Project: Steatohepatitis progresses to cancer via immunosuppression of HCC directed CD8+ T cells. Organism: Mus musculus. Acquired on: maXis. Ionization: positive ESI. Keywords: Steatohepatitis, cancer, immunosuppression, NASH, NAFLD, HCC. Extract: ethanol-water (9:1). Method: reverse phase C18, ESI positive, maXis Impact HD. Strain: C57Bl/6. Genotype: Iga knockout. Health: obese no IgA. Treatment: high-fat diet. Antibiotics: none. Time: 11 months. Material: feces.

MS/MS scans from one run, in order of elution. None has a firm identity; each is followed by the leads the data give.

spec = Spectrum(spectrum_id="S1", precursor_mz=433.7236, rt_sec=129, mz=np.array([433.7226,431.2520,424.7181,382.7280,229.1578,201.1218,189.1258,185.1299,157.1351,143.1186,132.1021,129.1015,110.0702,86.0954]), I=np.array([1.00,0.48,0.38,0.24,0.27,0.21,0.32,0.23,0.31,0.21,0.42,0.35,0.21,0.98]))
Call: By mass alone: 143.1186 C7H15N2O+, 132.1021 C6H14NO2+. No confident formula. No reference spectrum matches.

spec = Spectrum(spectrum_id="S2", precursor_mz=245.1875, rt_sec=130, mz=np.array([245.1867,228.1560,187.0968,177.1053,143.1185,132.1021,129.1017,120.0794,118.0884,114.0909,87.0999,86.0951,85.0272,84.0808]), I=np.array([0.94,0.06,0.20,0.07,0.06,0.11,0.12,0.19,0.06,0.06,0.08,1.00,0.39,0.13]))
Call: C12H25N2O3+; most likely C12H24N2O3 as [M+H]+. No structure assigned.

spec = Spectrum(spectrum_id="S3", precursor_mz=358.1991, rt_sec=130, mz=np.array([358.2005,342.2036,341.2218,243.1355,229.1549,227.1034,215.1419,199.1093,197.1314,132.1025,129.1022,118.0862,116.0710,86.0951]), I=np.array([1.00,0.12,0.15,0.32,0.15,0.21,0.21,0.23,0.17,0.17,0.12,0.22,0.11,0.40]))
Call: Mass differences fit C5H7NO3 to 229.1549. By mass alone: 132.1025 C6H14NO2+, 118.0862 C5H12NO2+, 116.0710 C5H10NO2+. No confident formula. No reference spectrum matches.

spec = Spectrum(spectrum_id="S4", precursor_mz=359.2294, rt_sec=132, mz=np.array([359.2278,357.2120,341.2218,201.1255,200.1420,197.1288,183.1140,136.0757,132.1019,129.1025,120.0804,118.0850,116.0710,86.0952]), I=np.array([0.60,0.31,0.52,0.49,0.31,0.30,0.31,0.36,0.63,0.30,0.50,0.29,0.33,1.00]), label=["C16H31N4O5+ precursor","","","","","C10H17N2O2+ (loss of C6H14N2O3)","","C8H10NO+","C6H14NO2+","C6H13N2O+","C8H10N+","","C5H10NO2+",""])
Call: C16H31N4O5+; most likely C16H30N4O5 as [M+H]+. No structure assigned. (p = 0.97)

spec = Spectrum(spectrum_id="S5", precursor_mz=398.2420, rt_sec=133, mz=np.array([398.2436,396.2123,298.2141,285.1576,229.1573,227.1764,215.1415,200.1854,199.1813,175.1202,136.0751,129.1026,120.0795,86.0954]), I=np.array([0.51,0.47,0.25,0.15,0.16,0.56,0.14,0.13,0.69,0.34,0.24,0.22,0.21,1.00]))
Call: By mass alone: 129.1026 C6H13N2O+. No confident formula. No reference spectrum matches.

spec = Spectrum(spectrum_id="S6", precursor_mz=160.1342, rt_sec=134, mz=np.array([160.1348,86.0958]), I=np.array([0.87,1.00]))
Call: By mass alone: 86.0958 C5H12N+. Commonly read as 86.0958 (leucine or isoleucine immonium), though other structures fit. Formula candidates: C8H18NO2+ (75% of fragment height). The first would be C8H17NO2 as [M+H]+. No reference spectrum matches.

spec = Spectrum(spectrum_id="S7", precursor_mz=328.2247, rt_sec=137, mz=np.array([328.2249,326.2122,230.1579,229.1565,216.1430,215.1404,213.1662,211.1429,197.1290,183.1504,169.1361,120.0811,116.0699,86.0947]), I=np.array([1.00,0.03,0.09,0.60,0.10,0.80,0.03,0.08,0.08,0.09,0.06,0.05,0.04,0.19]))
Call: The ion is C16H30N3O4+. A better scan would help confirm this.

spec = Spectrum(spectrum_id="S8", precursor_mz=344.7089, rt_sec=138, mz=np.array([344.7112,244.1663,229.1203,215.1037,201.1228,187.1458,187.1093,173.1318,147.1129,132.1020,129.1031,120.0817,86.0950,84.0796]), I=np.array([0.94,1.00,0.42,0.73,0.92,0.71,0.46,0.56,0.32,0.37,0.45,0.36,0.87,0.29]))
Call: By mass alone: 132.1020 C6H14NO2+, 129.1031 C6H13N2O+, 120.0817 C8H10N+. Commonly read as 120.0817 (phenylalanine immonium), though other structures fit. No confident formula. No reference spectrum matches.

spec = Spectrum(spectrum_id="S9", precursor_mz=320.1635, rt_sec=138, mz=np.array([320.1626,318.1919,286.1648,263.1432,201.1236,173.1282,155.0822,143.1176,136.0735,129.1025,127.0867,120.0805,116.0703,86.0956]), I=np.array([1.00,0.18,0.19,0.43,0.38,0.24,0.58,0.21,0.18,0.31,0.52,0.50,0.48,0.74]), label=["C16H22N3O4+ precursor","","","","C9H17N2O3+ (loss of C7H5NO)","C8H17N2O2+ (loss of C8H5NO2)","C7H11N2O2+ (loss of C9H11NO2)","C7H15N2O+ (loss of C9H7NO3)","","C6H13N2O+ (loss of C10H9NO3)","C6H11N2O+ (loss of C10H11NO3)","C8H10N+","C5H10NO2+","C5H12N+"])
Call: Ion formula probably C16H22N3O4+. A better scan would help confirm this. (p = 0.64).
Candidates for C16H21N3O4 [M+H]+, with the chance of each: Gly-Phe-Pro, NCC(=O)NC(Cc1ccccc1)C(=O)N1CCCC1C(=O)O (0.05); Gly-Pro-Phe, NCC(=O)N1CCCC1C(=O)NC(Cc1ccccc1)C(=O)O (0.05); none of these (0.90)

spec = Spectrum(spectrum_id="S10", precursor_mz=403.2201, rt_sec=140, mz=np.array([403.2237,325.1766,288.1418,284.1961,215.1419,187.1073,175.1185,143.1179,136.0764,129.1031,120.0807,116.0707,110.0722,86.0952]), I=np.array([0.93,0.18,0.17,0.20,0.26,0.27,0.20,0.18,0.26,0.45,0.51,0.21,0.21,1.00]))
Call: By mass alone: 136.0764 C8H10NO+, 129.1031 C6H13N2O+, 120.0807 C8H10N+, 116.0707 C5H10NO2+. Commonly read as 136.0764 (tyrosine immonium), 120.0807 (phenylalanine immonium), though other structures fit. No confident formula. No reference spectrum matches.

spec = Spectrum(spectrum_id="S11", precursor_mz=304.1679, rt_sec=141, mz=np.array([304.1679,287.1417,205.0990,188.0724,185.1275,170.0616,160.0962,159.0924,157.1327,144.0826,132.0799,129.1013,120.0811,86.0956]), I=np.array([0.43,0.44,0.18,0.33,0.18,0.28,0.14,1.00,0.17,0.23,0.30,0.22,0.17,0.35]), label=["C16H22N3O3+ precursor","","","","C9H17N2O2+ (loss of C7H5NO)","","","C10H11N2+ (loss of C6H11NO3)","C8H17N2O+ (loss of C8H5NO2)","","C9H10N+ (loss of C7H12N2O3)","C6H13N2O+ (loss of C10H9NO2)","C8H10N+ (loss of C8H12N2O3)","C5H12N+"])
Call: Tentatively tryptophylvaline, CC(C)C(NC(=O)C(N)Cc1c[nH]c2ccccc12)C(=O)O or a related isomer (C16H21N3O3, [M+H]+). Likely class: Carboxylic acids and derivatives. (p = 0.53).
Candidates for C16H21N3O3 [M+H]+, with the chance of each: tryptophylvaline, CC(C)C(NC(=O)C(N)Cc1c[nH]c2ccccc12)C(=O)O (0.53); Val-trp, CC(C)C(N)C(=O)NC(Cc1c[nH]c2ccccc12)C(=O)O (0.11); none of these (0.36)

spec = Spectrum(spectrum_id="S12", precursor_mz=423.2259, rt_sec=143, mz=np.array([423.2292,421.2184,405.2122,389.1714,304.1651,267.1355,249.1245,213.1254,136.0758,132.1019,129.1020,121.0837,120.0807,86.0960]), I=np.array([0.28,0.15,0.24,0.12,0.17,0.68,0.11,0.22,0.26,0.16,0.22,0.13,1.00,0.29]), label=["","","C20H29N4O5+ (loss of H2O)","","C16H22N3O3+ (loss of C4H9NO3)","C13H19N2O4+ (loss of C7H12N2O2)","C13H17N2O3+ (loss of C7H14N2O3)","C13H15N3+•","C8H10NO+","C6H14NO2+","C6H13N2O+","","C8H10N+","C5H12N+"])
Call: C20H31N4O6+; most likely C20H30N4O6 as [M+H]+. No structure assigned. A better scan would help confirm this. (p = 0.89)

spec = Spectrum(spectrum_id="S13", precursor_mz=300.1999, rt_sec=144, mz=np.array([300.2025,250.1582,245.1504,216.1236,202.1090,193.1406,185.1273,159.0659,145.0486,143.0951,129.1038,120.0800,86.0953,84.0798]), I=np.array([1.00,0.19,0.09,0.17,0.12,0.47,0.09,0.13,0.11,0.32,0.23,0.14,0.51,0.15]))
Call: No confident formula. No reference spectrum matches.

spec = Spectrum(spectrum_id="S14", precursor_mz=352.1891, rt_sec=144, mz=np.array([352.1902,236.1411,235.1086,221.0973,207.1154,193.0994,136.0763,132.1030,129.1032,123.0546,120.0806,116.0710,110.0713,86.0956]), I=np.array([0.50,0.97,0.48,0.33,0.62,0.42,1.00,0.33,0.62,0.76,0.70,0.45,0.39,0.79]), label=["C17H26N3O5+ precursor","C14H20O3+•","C12H15N2O3+ (loss of C5H11NO2)","C16H13O+ (loss of CH13N3O4)","","","C8H10NO+","","C6H13N2O+","C6H7N2O+","C8H10N+","C5H10NO2+","C5H8N3+","C5H12N+"])
Call: Ion formula probably C17H26N3O5+. (p = 0.59)

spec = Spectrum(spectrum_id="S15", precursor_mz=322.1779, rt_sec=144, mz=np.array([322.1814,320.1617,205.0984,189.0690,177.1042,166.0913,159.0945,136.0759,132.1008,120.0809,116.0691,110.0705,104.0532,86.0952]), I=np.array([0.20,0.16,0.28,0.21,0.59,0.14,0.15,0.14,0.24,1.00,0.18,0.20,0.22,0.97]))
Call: Ion formula probably C16H24N3O4+. A better scan would help confirm this.

spec = Spectrum(spectrum_id="S16", precursor_mz=351.2058, rt_sec=145, mz=np.array([351.2058,237.1421,236.1420,221.0918,207.1135,193.0995,136.0753,132.1023,129.1018,123.0549,120.0815,116.0689,86.0953,84.0801]), I=np.array([0.48,0.16,0.49,0.10,0.17,0.14,0.25,0.16,0.20,1.00,0.16,0.10,0.33,0.13]), label=["C17H27N4O4+ precursor","","C14H20O3+•","C11H13N2O3+ (loss of C6H14N2O)","C11H15N2O2+ (loss of C6H12N2O2)","","C8H10NO+","C6H14NO2+","C6H13N2O+","C6H7N2O+","C8H10N+","","","C5H10N+"])
Call: Ion formula probably C17H27N4O4+. (p = 0.54)

spec = Spectrum(spectrum_id="S17", precursor_mz=377.1474, rt_sec=146, mz=np.array([377.1468,375.2256,244.0946,243.0887,219.1373,201.1235,198.0675,173.1314,172.0878,136.0760,132.1022,129.1026,120.0810,86.0958]), I=np.array([1.00,0.05,0.07,0.48,0.07,0.06,0.06,0.05,0.13,0.07,0.06,0.10,0.10,0.33]), label=["C17H21N4O6+ precursor","","","C12H11N4O2+ (loss of C5H10O4)","C14H19O2+ (loss of C3H2N4O4)","C9H17N2O3+ (loss of C8H4N2O3)","C13H10O2+•","","C10H10N3+","C8H10NO+","C6H14NO2+","C6H13N2O+","C8H10N+","C5H12N+"])
Call: [M+H]+ of C17H20N4O6; best candidate, uncertain: Riboflavin, Cc1cc2nc3c(=O)[nH]c(=O)nc-3n(CC(O)C(O)C(O)CO)c2cc1C. Likely class: Pteridines and derivatives. (p = 0.58).
Candidates for C17H20N4O6 [M+H]+, with the chance of each: Riboflavin, Cc1cc2nc3c(=O)[nH]c(=O)nc-3n(CC(O)C(O)C(O)CO)c2cc1C (0.58); Cc1cc2nc3[nH]c(=O)n(CC(O)C(O)C(O)CO)c(=O)c3nc2cc1C (0.09); Cc1cc2nc(-c3nnco3)c(=O)n(CC(O)C(O)C(O)CO)c2cc1C (0.08); Cc1cccc2c1nc1c(=O)n(C)c(=O)nc-1n2CC(O)C(O)C(O)CO (0.06); none of these (0.19)

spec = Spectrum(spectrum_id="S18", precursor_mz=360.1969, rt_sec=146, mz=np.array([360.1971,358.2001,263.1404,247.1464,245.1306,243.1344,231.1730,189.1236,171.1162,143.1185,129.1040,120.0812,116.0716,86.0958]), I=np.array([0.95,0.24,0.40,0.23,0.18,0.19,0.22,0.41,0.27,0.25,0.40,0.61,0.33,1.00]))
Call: By mass alone: 171.1162 C13H15+, 143.1185 C7H15N2O+, 120.0812 C8H10N+, 86.0958 C5H12N+. Commonly read as 120.0812 (phenylalanine immonium), 86.0958 (leucine or isoleucine immonium), though other structures fit. Formula candidates: C16H30N3O4S+ (80% of fragment height). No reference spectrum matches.

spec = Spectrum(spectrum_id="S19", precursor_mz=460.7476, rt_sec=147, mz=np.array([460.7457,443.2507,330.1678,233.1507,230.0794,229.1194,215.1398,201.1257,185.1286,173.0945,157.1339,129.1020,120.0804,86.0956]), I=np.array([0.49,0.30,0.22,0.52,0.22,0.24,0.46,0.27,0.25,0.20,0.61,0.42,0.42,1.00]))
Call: By mass alone: 157.1339 C8H17N2O+, 120.0804 C8H10N+, 86.0956 C5H12N+. Commonly read as 120.0804 (phenylalanine immonium), 86.0956 (leucine or isoleucine immonium), though other structures fit. No confident formula. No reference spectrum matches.

spec = Spectrum(spectrum_id="S20", precursor_mz=194.1188, rt_sec=148, mz=np.array([194.1182,177.0977,135.0765,121.0821,120.0806]), I=np.array([0.66,0.03,0.03,0.07,1.00]), label=["C11H16NO2+ precursor","","","","C8H10N+ phenylalanine immonium"])
Call: [M+H]+ of C11H15NO2, probably Ethyl L-phenylalanate, CCOC(=O)C(N)Cc1ccccc1. Likely class: Carboxylic acids and derivatives. (p = 0.80).
Candidates for C11H15NO2 [M+H]+, with the chance of each: Ethyl L-phenylalanate, CCOC(=O)C(N)Cc1ccccc1 (0.80); none of these (0.20)

spec = Spectrum(spectrum_id="S21", precursor_mz=391.2024, rt_sec=148, mz=np.array([391.2035,389.2366,373.1875,284.1991,260.1085,229.1557,219.1335,203.0859,189.1245,175.0907,143.1185,132.1028,127.0870,86.0948]), I=np.array([0.96,0.19,0.19,0.29,0.29,0.31,0.52,0.93,0.60,1.00,0.64,0.30,0.93,0.53]), label=["C16H31N4O5S+ precursor","","","","","C11H21N2O3+ (loss of C5H10N2O2S)","C9H19N2O4+ (loss of C7H12N2OS)","","","C7H15N2OS+","C7H15N2O+","C6H14NO2+","C6H11N2O+",""])
Call: C16H31N4O5S+; most likely C16H30N4O5S as [M+H]+. No structure assigned. (p = 0.77).
Candidates for C16H30N4O5S [M+H]+, with the chance of each: CCC(C)C(NC(=O)CNC(=O)C(CCSC)NC(=O)C(C)N)C(=O)O (in silico) (0.06); CCC(C)C(NC(=O)CNC(=O)C(CCSC)NC(=O)CCN)C(=O)O (0.06); none of these (0.88)

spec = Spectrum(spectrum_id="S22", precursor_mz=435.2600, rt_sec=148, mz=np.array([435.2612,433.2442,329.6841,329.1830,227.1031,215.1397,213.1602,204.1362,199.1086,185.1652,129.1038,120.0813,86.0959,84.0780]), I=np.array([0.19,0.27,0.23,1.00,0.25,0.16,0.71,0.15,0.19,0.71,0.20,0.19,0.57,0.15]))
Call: By mass alone: 120.0813 C8H10N+, 86.0959 C5H12N+. Commonly read as 120.0813 (phenylalanine immonium), 86.0959 (leucine or isoleucine immonium), though other structures fit. No confident formula. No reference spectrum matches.

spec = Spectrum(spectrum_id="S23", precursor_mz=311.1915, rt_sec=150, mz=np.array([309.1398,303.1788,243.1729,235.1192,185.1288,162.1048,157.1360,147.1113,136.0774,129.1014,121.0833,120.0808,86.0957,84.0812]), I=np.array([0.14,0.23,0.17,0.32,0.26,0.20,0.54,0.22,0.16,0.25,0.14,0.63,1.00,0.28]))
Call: By mass alone: 120.0808 C8H10N+, 86.0957 C5H12N+, 84.0812 C5H10N+. Commonly read as 120.0808 (phenylalanine immonium), 86.0957 (leucine or isoleucine immonium), 84.0812 (lysine or pipecolate immonium), though other structures fit. No confident formula. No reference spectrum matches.

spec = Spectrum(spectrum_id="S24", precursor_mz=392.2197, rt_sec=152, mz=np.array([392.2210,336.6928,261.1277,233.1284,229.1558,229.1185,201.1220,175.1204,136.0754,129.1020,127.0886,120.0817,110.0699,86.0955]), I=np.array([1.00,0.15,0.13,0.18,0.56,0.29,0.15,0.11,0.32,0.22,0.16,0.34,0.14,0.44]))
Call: By mass alone: 120.0817 C8H10N+, 86.0955 C5H12N+. Commonly read as 120.0817 (phenylalanine immonium), 86.0955 (leucine or isoleucine immonium), though other structures fit. No confident formula. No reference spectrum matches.

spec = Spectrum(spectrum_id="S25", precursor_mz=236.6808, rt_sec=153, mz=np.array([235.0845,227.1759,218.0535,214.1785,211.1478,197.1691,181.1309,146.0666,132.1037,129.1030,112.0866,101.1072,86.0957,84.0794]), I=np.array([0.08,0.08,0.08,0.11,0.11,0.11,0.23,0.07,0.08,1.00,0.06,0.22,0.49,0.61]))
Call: No confident formula. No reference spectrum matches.

spec = Spectrum(spectrum_id="S26", precursor_mz=385.2451, rt_sec=154, mz=np.array([385.2417,270.1847,256.1631,230.1590,229.1567,215.1408,143.1186,136.0753,129.1023,120.0812,116.0701,110.0726,86.0958,84.0801]), I=np.array([0.15,0.16,0.14,0.10,1.00,0.37,0.14,0.22,0.30,0.27,0.12,0.16,0.67,0.11]), label=["C18H33N4O5+ precursor","C16H22N4+•","","","","","C7H15N2O+","C8H10NO+","C6H13N2O+","C8H10N+","C5H10NO2+","","C5H12N+","C5H10N+"])
Call: C18H33N4O5+; most likely C18H32N4O5 as [M+H]+. No structure assigned. (p = 0.89)

spec = Spectrum(spectrum_id="S27", precursor_mz=431.2512, rt_sec=154, mz=np.array([431.2516,429.2704,415.2518,284.1979,229.1577,216.1427,215.1406,203.1400,187.1458,143.1189,132.1033,129.1026,120.0801,86.0956]), I=np.array([0.46,0.25,0.10,0.10,0.30,0.11,1.00,0.18,0.26,0.11,0.11,0.10,0.13,0.64]), label=["C19H35N4O7+ precursor","","","C14H26N3O3+ (loss of C5H9NO4)","","","C13H17N3+•","C9H19N2O3+","","C7H15N2O+","","C6H13N2O+","C8H10N+","C5H12N+"])
Call: Ion formula probably C19H35N4O7+. (p = 0.77)

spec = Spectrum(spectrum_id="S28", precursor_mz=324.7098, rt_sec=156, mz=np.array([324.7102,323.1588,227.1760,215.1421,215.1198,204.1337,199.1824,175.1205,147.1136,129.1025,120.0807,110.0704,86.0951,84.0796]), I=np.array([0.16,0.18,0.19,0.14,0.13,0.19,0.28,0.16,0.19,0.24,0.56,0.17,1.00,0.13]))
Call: By mass alone: 120.0807 C8H10N+, 110.0704 C5H8N3+. Commonly read as 120.0807 (phenylalanine immonium), 110.0704 (histidine immonium), though other structures fit. No confident formula. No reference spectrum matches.

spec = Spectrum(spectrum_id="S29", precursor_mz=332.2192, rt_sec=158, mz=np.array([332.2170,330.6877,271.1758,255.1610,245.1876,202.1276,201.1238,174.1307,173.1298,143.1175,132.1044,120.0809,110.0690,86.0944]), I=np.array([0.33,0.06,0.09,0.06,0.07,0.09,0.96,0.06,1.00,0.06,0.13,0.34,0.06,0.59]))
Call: The ion is C15H30N3O5+. A better scan would help confirm this.
